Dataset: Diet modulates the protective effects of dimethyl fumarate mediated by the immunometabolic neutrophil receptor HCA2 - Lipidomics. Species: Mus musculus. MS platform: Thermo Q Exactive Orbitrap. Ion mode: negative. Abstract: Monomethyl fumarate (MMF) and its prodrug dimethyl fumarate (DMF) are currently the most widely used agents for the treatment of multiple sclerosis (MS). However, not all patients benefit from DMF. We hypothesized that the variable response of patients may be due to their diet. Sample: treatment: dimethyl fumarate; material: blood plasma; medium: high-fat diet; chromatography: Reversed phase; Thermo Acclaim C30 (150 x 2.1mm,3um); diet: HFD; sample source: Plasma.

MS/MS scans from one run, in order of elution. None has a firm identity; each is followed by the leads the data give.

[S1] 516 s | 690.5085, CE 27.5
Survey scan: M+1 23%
{"x": [50.0411, 68.0644, 78.9594, 91.9748, 168.0440, 227.2025, 231.9302, 255.2330, 273.9763, 634.8751], "rel_int": [55, 57, 70, 879, 158, 581, 68, 999, 73, 88], "ann": ["", "", "O3P-", "", "C4H11NO4P-", "C14H27O2-", "", "C16H31O2-", "", ""]}
ID: Likely formula C37H74NO8P ([M-H]-, ion C37H73NO8P-). Likely class: Glycerophospholipids.
Candidates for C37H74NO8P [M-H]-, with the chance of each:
CCCCCCCCCCCCCCCC(=O)OCC(COP(=O)(O)OCCN(C)C)OC(=O)CCCCCCCCCCCCC (0.30)
CCCCCCCCCCCCCCCC(=O)OC(COC(=O)CCCCCCCCCCCCC)COP(=O)(O)OCCN(C)C (0.24)
CCCCCCCCCCCCCC(=O)OCC(COP(=O)(OCC)OCCN(C)C)OC(=O)CCCCCCCCCCCCC (0.04)
something else (0.42)

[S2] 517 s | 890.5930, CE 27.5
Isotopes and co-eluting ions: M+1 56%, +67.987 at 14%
{"x": [84.0833, 91.9726, 91.9787, 182.8645, 230.7359, 252.9380, 281.2496, 283.2441, 289.0997, 314.6600, 327.2335, 375.9763, 461.4960, 492.5427, 574.0145], "rel_int": [262, 724, 594, 284, 321, 300, 999, 353, 327, 284, 631, 289, 294, 283, 301], "ann": ["C5H10N-", "", "", "", "", "", "C18H33O2-", "C21H31-", "C16H18O3P-", "", "", "", "", "", ""]}
ID: Ion formula probably C50H85NO10P-. Likely class: Glycerophospholipids. This scan alone may not settle the call.

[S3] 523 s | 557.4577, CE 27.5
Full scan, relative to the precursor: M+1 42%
{"x": [61.9422, 84.0584, 91.9736, 91.9785, 118.1365, 251.2180, 495.4606, 539.4473, 557.4571], "rel_int": [54, 43, 55, 42, 36, 42, 105, 148, 999], "ann": ["", "", "", "", "", "", "C35H59O- loss of CH2O3", "C36H59O3- loss of H2O", "C36H61O4- precursor"]}
ID: Likely formula C36H62O4 ([M-H]-, ion C36H61O4-). Likely class: Fatty Acyls.
Candidates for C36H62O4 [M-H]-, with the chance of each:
CCCCCC1C=CC2C(C=CC(CCCCCCCC(=O)O)C2CCCCCCCC(=O)O)C1CCCCC (0.12)
CCCCCC1C=C2C(C=CC(CCCCCCCC(=O)O)C2CCCCCCCC(=O)O)CC1CCCCC (0.05)
CCCCCC1C=CC2CC(CCCCCCCC(=O)O)C(CCCCCCCC(=O)O)=CC2C1CCCCC (0.03)
something else (0.80)

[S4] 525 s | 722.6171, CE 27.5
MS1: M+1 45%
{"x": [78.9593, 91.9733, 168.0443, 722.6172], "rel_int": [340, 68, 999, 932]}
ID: Tentative formulas, best first: C39H85N3O6P- (75% of fragment height).

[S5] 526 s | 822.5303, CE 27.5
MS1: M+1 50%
{"x": [259.2433, 281.2487, 303.2332, 536.3027, 822.5269], "rel_int": [114, 497, 999, 42, 42], "ann": ["C19H31-", "C18H33O2-", "C20H31O2-", "C25H47NO9P-", "C45H77NO10P- precursor"]}
ID: Probably PS 39:5, C45H78NO10P, as [M-H]-.

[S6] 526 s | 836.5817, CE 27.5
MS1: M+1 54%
{"x": [259.2422, 303.2331, 472.3217, 490.3294, 776.5640], "rel_int": [82, 999, 46, 158, 68], "ann": ["C19H31-", "C20H31O2-", "C25H47NO5P-", "C25H49NO6P-", "C45H79NO7P- loss of C2H4O2"]}
ID: Likely formula C46H82NO7P ([M+HCOO]-, ion C47H83NO9P-). Likely class: Glycerophospholipids. This scan alone may not settle the call.

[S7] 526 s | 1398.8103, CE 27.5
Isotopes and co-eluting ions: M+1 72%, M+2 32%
{"x": [101.0252, 306.0827, 329.9892, 375.9654, 740.1624, 901.6516, 1145.1410, 1398.8130], "rel_int": [173, 981, 214, 198, 204, 223, 216, 999], "ann": ["C4H5O3-", "", "", "C7H6NO17-", "", "", "", "C67H120N3O27- precursor"]}
ID: Ion formula probably C67H120N3O27-.
Candidates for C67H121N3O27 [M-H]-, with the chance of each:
CCCCCCCCCCCCCC=CC(O)C(COC1OC(CO)C(OC2OC(CO)C(OC3OC(CO)C(O)C(O)C3NC(C)=O)C(OC3(C(=O)O)CC(O)C(NC(=O)CO)C(C(O)C(O)CO)O3)C2O)C(O)C1O)NC(=O)CCCCCCCCCCCCCCCCC (0.17)
GM2 t18:0/18:1, CCCCCCC=CCCCCCCCCCC(=O)NC(COC1OC(CO)C(OC2OC(CO)C(OC3OC(CO)C(O)C(O)C3NC(C)=O)C(OC3(C(=O)O)CC(O)C(NC(C)=O)C(C(O)C(O)CO)O3)C2O)C(O)C1O)C(O)C(O)CCCCCCCCCCCCCC (0.08)
something else (0.75)

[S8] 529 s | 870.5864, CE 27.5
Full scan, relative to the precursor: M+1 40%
{"x": [89.0252, 91.9721, 91.9781, 255.2330, 303.2334], "rel_int": [999, 51, 50, 65, 142], "ann": ["C3H5O3-", "", "", "C16H31O2-", "C20H31O2-"]}
ID: Ion formula probably C47H85NO11P-. Another ion of the same compound would help confirm this.
